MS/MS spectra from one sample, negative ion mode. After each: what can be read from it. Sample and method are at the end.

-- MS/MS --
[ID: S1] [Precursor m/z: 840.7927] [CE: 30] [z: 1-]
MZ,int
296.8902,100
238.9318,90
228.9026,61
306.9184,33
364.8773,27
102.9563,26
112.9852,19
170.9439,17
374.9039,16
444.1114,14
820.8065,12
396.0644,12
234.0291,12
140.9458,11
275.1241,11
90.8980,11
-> Reads as salt cluster ion (C11H11O22Cl2Na12-). tR 17.3 min.

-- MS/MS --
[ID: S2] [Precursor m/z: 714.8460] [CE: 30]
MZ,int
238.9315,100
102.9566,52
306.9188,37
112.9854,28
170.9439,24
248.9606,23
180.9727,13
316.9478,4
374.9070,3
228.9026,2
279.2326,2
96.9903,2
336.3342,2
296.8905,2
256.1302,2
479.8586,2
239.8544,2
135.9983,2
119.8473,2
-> Reads as salt cluster ion (C10H10O20ClNa10-). tR 17.3 min.

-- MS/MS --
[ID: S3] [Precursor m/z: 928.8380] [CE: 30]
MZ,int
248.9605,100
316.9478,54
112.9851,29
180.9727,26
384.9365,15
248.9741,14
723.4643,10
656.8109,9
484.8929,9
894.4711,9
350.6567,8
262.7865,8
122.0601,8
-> Reads as salt cluster ion (C14H10O24F6Na11-). tR 17.2 min.

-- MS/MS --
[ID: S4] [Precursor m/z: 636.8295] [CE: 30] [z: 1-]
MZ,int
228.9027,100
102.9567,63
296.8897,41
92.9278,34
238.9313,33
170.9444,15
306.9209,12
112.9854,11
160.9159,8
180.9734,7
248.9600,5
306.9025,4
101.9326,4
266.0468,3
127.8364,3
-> Reads as inorganic or metal-containing ion. tR 17.2 min.

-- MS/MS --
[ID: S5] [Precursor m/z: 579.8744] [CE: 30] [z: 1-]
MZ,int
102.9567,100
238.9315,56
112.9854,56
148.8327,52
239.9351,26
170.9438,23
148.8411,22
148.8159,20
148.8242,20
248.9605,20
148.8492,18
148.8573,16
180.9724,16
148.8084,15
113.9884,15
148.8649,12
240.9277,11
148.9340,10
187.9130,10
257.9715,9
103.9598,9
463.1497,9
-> Reads as inorganic or metal-containing ion. tR 17.2 min.

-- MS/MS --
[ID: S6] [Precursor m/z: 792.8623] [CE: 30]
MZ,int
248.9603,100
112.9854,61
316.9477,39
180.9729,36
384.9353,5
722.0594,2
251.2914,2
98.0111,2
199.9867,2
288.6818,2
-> Reads as salt cluster ion (C12H8O20F6Na9-). tR 17.2 min.

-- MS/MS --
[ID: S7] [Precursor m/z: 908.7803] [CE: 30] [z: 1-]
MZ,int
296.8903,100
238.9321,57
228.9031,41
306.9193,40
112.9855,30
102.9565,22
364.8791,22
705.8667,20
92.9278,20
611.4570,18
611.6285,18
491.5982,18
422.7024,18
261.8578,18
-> Reads as salt cluster ion (C12H12O24Cl2Na13-). tR 17.2 min.

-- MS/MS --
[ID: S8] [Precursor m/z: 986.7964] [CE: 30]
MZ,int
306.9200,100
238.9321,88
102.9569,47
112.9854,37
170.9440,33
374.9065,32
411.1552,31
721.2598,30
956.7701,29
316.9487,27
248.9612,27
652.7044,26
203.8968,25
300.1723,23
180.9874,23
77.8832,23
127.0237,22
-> Reads as salt cluster ion (C14H14O28ClNa14-). This scan alone may not settle the call. tR 17.3 min.

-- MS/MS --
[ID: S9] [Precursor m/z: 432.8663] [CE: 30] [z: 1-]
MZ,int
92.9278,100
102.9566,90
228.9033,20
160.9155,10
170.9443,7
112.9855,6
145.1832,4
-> Reads as inorganic or metal-containing ion. tR 17.2 min.

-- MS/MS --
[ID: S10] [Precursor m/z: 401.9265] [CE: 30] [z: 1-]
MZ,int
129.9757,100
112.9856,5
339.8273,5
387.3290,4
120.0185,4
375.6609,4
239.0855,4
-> Reads as salt cluster ion (C5H5NO13Na5-). tR 17.3 min.

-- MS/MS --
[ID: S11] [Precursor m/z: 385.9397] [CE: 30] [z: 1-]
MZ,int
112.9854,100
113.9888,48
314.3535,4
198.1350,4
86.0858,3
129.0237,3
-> Reads as inorganic or metal-containing ion. tR 17.2 min.

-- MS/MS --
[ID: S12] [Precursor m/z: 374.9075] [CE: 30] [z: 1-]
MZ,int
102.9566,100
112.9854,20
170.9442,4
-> Reads as salt cluster ion (C5H5O10ClNa5-). tR 17.3 min.

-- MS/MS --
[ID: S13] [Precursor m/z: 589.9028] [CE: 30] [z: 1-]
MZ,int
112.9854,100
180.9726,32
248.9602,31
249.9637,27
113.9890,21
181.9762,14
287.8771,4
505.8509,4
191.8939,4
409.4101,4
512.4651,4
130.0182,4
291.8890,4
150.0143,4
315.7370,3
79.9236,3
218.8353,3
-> Reads as inorganic or metal-containing ion. tR 17.2 min.

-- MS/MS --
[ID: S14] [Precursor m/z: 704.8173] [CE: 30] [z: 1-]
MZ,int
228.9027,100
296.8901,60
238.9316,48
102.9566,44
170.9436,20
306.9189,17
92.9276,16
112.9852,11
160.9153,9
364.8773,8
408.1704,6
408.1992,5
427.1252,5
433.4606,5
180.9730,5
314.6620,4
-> Reads as salt cluster ion (C9H9O18Cl2Na10-). tR 17.2 min.

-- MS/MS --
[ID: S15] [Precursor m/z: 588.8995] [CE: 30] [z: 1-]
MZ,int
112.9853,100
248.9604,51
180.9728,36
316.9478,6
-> Reads as inorganic or metal-containing ion. tR 17.2 min.

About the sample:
Species: Helicoverpa armigera
Acquired on: Thermo Fusion Tribrid Orbitrap
Study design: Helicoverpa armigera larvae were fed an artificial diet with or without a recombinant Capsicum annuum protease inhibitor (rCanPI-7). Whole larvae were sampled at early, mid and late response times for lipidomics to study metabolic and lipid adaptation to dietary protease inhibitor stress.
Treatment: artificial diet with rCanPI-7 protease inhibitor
Time: early response (0.5-6 h)
Material: whole larvae
Medium: artificial diet
Method: negative mode
Title: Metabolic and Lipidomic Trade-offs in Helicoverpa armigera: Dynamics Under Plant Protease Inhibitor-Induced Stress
